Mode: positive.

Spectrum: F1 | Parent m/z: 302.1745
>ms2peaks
• (131.0489 100) C9H7O+
• (103.0547 32) C8H7+
• (169.0645 28) C12H9O+
• (141.0698 27) C11H9+
• (161.0595 21) C10H9O2+
• (227.0702 13)
• (197.0598 12)
• (199.0751 10) C13H11O2+
• (132.0525 10)
• (135.0441 10) C8H7O2+
• (201.0905 4) C13H13O2+
• (159.0443 4) C10H7O2+
• (171.0804 4) C12H11O+
• (170.0677 4)
• (143.0843 3)
• (142.0743 3)
• (104.0576 3)
• (115.0542 2)
• (162.0643 2)
ID: Ion formula probably C18H24NO3+. Confidence 0.57. tR 6.3 min.

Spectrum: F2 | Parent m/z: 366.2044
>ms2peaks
• (366.2045 100) C21H29NNaO3+ precursor
• (163.0386 15) C9H7O3+
• (177.0544 4) C10H9O3+
• (145.0336 2)
ID: [M+Na]+ of C21H29NO3, probably Piperolein B, O=C(CCCCCCC=Cc1ccc2c(c1)OCO2)N1CCCCC1. Likely class: Benzodioxoles. Another ion of the same compound would help confirm this. Confidence 0.76. tR 7.4 min.

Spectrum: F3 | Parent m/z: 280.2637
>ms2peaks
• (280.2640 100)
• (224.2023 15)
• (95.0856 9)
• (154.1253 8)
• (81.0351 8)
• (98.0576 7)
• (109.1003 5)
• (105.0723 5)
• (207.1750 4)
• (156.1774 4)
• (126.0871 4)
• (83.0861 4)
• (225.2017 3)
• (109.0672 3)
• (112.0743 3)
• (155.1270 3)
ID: The ion is C18H34NO+. tR 8.3 min.

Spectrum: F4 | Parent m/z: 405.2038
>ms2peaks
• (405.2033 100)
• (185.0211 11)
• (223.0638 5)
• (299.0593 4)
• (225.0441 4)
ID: Likely formula C24H30O4 ([M+Na]+, ion C24H30NaO4+). tR 7.5 min.

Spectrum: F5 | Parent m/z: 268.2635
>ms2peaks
• (226.2538 100) C15H32N+ (loss of C2H2O)
• (268.2651 14) C17H34NO+ precursor
• (170.1917 10)
• (227.2562 9)
• (156.1749 8) C10H22N+
• (97.1001 8)
• (142.1619 7)
• (212.2030 6)
• (226.2143 5)
• (83.0837 5)
• (184.2081 4)
• (198.1888 3)
• (85.1013 3)
• (60.0472 3)
ID: Ion formula probably C17H34NO+. This spectrum alone may not be enough to confirm it. Confidence 0.82. tR 8.1 min.

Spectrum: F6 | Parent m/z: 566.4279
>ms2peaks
• (251.1751 100) C14H23N2O2+
• (166.0867 98) C9H12NO2+
• (486.1921 33)
• (227.1749 28) C12H23N2O2+
• (135.0440 20) C8H7O2+
• (331.0969 13)
• (340.2584 13)
• (458.1938 11)
• (199.1821 11)
• (201.0515 8) C7H9N2O5+
• (373.1064 7)
• (286.1452 6)
• (112.0757 6) C6H10NO+
• (341.2648 5)
• (86.0951 5)
• (228.1760 5)
• (401.1066 4)
• (444.1817 4)
• (425.3513 4)
• (453.3489 4) C29H45N2O2+
• (168.1023 4)
• (359.0919 4)
ID: Ion formula probably C30H56N5O5+. Confidence 0.52. tR 7.2 min.
Candidates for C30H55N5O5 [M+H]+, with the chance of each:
- Cyclo-(L-Ile-Leu-Leu-Leu-Leu), CCC(C)C1NC(=O)C(CC(C)C)NC(=O)C(CC(C)C)NC(=O)C(CC(C)C)NC(=O)C(CC(C)C)NC1=O 5%
- Viscumamide, CCC(C)C1NC(=O)C(CC(C)C)NC(=O)C(C(C)CC)NC(=O)C(CC(C)C)NC(=O)C(CC(C)C)NC1=O 5%
- Clavatustide C, CCC(C)C1NC(=O)C(CC(C)C)NC(=O)C(CC(C)C)NC(=O)C(CC(C)C)NC(=O)C(C(C)CC)NC1=O 4%
- CC(C)CC1NC(=O)C(CC(C)C)NC(=O)C(CC(C)C)NC(=O)C(CC(C)C)NC(=O)C(CC(C)C)NC1=O 4%
- none of these 82%

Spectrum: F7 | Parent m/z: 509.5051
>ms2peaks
• (282.2796 100) C18H36NO+
• (254.2478 98) C16H32NO+
• (255.2506 24)
• (271.2757 23)
• (283.2854 21)
• (281.2953 21) C18H37N2+
• (253.2627 16)
• (299.3035 15)
• (300.3082 10)
• (226.2162 9) C14H28NO+
• (310.3102 8) C20H40NO+
• (509.5060 7) C32H65N2O2+ precursor
• (256.2594 5)
ID: Tentatively N-[2-(tetradecanoylamino)ethyl]hexadecanamide, CCCCCCCCCCCCCCCC(=O)NCCNC(=O)CCCCCCCCCCCCC or a related isomer (C32H64N2O2, [M+H]+). Confidence 0.50. tR 11.2 min.
Candidates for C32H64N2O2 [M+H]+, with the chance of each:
- N-[2-(tetradecanoylamino)ethyl]hexadecanamide, CCCCCCCCCCCCCCCC(=O)NCCNC(=O)CCCCCCCCCCCCC 50%
- none of these 50%

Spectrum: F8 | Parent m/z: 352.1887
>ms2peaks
• (352.1885 100) C20H27NNaO3+ precursor
• (135.0424 25) C6H8NaO2+
• (255.1375 9) C17H19O2+ (loss of C3H8NNaO)
• (131.0494 8) C9H7O+
• (135.1197 6)
• (119.0875 6)
• (133.1024 6)
• (161.0580 5) C8H10NaO2+
• (189.1664 4)
ID: Ion formula probably C20H27NNaO3+. Confidence 0.74. tR 6.9 min.

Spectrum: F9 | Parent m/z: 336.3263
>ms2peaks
• (336.3271 100) C22H42NO+ precursor
• (280.2647 11) C18H34NO+ (loss of C4H8)
• (154.1261 7)
• (281.2664 6)
• (81.0335 6) C5H5O+
• (123.1187 5)
• (95.0486 5) C6H7O+
• (81.0695 4) C6H9+
• (107.0854 4) C8H11+
• (212.2386 4)
ID: Probably FA 18:2 amide of isobutylamine, C22H41NO, as [M+H]+. Confidence 0.72. tR 9.5 min.

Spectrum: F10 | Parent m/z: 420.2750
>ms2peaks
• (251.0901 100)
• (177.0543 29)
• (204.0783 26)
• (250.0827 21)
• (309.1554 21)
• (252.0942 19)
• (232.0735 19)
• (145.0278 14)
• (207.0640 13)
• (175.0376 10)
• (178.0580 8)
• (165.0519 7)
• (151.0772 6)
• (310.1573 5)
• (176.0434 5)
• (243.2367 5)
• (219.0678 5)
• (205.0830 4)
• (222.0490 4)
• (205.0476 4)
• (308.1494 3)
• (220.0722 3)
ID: Ion formula probably C24H38NO5+. tR 6.2 min.

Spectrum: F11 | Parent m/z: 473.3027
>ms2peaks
• (255.1353 100) C15H20NaO2+
• (473.3064 47) C30H42NaO3+ precursor
• (256.1400 14)
• (363.1666 7)
• (241.1525 7)
• (471.2925 6)
• (471.3311 6)
ID: Ion formula probably C30H42NaO3+. Confidence 0.58. tR 8.6 min.

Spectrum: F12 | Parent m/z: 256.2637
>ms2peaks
• (256.2628 100) C16H34NO+ precursor
• (172.1696 70) C10H22NO+ (loss of C6H12)
• (173.1729 8)
• (88.0743 4)
• (116.1086 4)
• (130.1238 3)
• (102.0941 2)
• (172.1107 2)
ID: Ion formula probably C16H34NO+. This spectrum alone may not be enough to confirm it. Confidence 0.80. tR 7.8 min.

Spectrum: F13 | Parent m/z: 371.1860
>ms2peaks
• (193.0859 100) C11H13O3+
• (165.0911 47) C10H13O2+
• (133.0644 40) C9H9O+
• (178.0994 21) C11H14O2+•
• (150.0675 21) C9H10O2+•
• (118.0412 19) C8H6O+•
• (135.0441 18) C8H7O2+
• (105.0703 15) C8H9+
• (194.0881 14)
• (330.2061 14)
• (163.0747 11) C10H11O2+
• (161.0602 11) C10H9O2+
• (124.0528 10)
• (135.0816 9)
• (151.0752 8) C9H11O2+
• (134.0712 7)
• (166.0952 6)
• (146.0719 5)
• (162.0668 5)
• (178.0632 4)
• (177.0567 3)
• (103.0548 3)
ID: Tentatively C=CCc1cc(OC)c(OC(C)C(O)c2ccc(OC)c(OC)c2)c(OC)c1 (C22H28O6, [M+H-H2O]+). Confidence 0.55. tR 6.9 min.
Candidates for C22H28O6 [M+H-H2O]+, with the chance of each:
- C=CCc1cc(OC)c(OC(C)C(O)c2ccc(OC)c(OC)c2)c(OC)c1 55%
- C=CCc1cc(OC)c(OC(C)C(OC)c2ccc(O)c(OC)c2)c(OC)c1 11%
- none of these 34%

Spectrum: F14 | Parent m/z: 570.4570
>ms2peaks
• (133.0865 100) C6H13O3+
• (89.0608 56)
• (177.1111 29)
• (371.2291 29) C16H35O9+
• (134.0888 20)
• (283.1779 19) C15H25NO4+•
• (327.1991 15)
ID: Ion formula probably C29H64NO9+. This spectrum alone may not be enough to confirm it. Confidence 0.70. tR 8.1 min.

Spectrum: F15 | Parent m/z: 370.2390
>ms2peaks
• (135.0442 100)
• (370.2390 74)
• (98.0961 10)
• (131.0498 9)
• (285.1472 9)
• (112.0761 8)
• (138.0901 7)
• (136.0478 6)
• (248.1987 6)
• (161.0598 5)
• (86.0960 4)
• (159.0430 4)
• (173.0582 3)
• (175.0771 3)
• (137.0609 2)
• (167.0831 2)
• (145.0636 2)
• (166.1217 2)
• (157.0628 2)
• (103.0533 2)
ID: By mass alone: 112.0761 C6H10NO+, 98.0961 C6H12N+. tR 7.9 min.

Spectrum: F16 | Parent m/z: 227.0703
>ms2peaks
• (141.0692 100) C11H9+ (loss of C3H2O3)
• (169.0675 36)
• (197.0602 17) C13H9O2+ (loss of CH2O)
• (199.0763 14) C13H11O2+ (loss of CO)
• (115.0528 14)
• (142.0757 11)
ID: Ion formula probably C14H11O3+. This spectrum alone may not be enough to confirm it. Confidence 0.84. tR 6.6 min.
Candidates, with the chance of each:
- O=C1C=CCC(C=Cc2ccc3c(c2)OCO3)O1 as [M+H-H2O]+ 7%
- 3-(1,3-benzodioxol-5-yl)benzaldehyde, O=Cc1cccc(-c2ccc3c(c2)OCO3)c1 as [M+H]+ 4%
- 6-phenyl-1,3-benzodioxole-5-carbaldehyde, O=Cc1cc2c(cc1-c1ccccc1)OCO2 as [M+H]+ 3%
- 4-(1,3-benzodioxol-5-yl)benzaldehyde, O=Cc1ccc(-c2ccc3c(c2)OCO3)cc1 as [M+H]+ 3%
- 7-(1,3-benzodioxol-5-yl)hepta-2,4,6-trienoic acid, O=C(O)C=CC=CC=Cc1ccc2c(c1)OCO2 as [M+H-H2O]+ 3%
- none of these 80%

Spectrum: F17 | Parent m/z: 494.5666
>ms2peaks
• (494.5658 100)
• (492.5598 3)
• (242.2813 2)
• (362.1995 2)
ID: Ion formula probably C34H72N+. tR 9.8 min.

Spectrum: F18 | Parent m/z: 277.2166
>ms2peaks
• (137.0594 100) C8H9O2+
• (124.9988 35)
• (184.0739 28)
• (93.0704 20) C7H9+
• (104.1088 18)
• (121.1016 16) C9H13+
• (133.1001 14)
• (91.0547 13) C7H7+
• (240.0981 12)
• (107.0869 11)
• (105.0453 11)
• (79.0568 10)
• (180.9581 10)
• (135.1151 10)
• (136.9332 9)
• (198.9685 8)
• (216.9783 8)
• (138.0633 7)
• (81.0715 7)
• (147.0435 6)
• (161.1391 6)
• (185.0790 5)
ID: The ion is C18H29O2+. A better scan would help confirm this. Confidence 0.98. tR 6.7 min.

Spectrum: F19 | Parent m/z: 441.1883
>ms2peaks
• (216.0753 100) C11H13NaO3+•
• (441.1866 44) C23H30NaO7+ precursor
• (201.0521 14) C10H10NaO3+
• (217.0804 14)
• (177.0556 7) C10H9O3+
• (145.0291 4) C9H5O2+
• (137.0590 4) C8H9O2+
• (161.0614 4)
• (203.0682 4)
• (247.1334 3)
• (216.0377 3)
• (438.3495 2)
• (135.0437 2)
• (205.0480 2)
• (213.0907 2)
• (234.0806 2)
• (131.0459 2)
ID: Tentatively C=CCc1cc(OC)c(OC(C)C(O)c2cc(OC)c(OC)c(OC)c2)c(OC)c1 (C23H30O7, [M+Na]+). Confidence 0.62. tR 6.6 min.
Candidates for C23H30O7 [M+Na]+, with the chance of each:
- C=CCc1cc(OC)c(OC(C)C(O)c2cc(OC)c(OC)c(OC)c2)c(OC)c1 62%
- none of these 38%

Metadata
Source given for the study: food metagenome
Mass spectrometer: maXis
Preparation in this study: Standard ethanol extraction of food; C18 reversed-phase UHPLC, Bruker maXis Impact, positive polarity LC-MS/MS.
Method: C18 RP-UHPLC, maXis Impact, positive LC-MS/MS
Extract: ethanol
Material: Crackers_NS_as_to_sweet_or_nonsweet
Dataset: GFOP - Food - Plate13 complex
Accession: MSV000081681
